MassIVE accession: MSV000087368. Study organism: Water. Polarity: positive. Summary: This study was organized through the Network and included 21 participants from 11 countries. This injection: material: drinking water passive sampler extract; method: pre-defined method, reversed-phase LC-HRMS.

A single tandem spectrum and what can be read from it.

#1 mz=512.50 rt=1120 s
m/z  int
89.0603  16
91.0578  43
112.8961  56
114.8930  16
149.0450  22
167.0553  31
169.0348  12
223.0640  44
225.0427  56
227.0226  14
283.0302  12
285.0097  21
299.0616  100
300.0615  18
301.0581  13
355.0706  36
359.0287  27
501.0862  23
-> Likely siloxane background ion. Confidence 0.95.
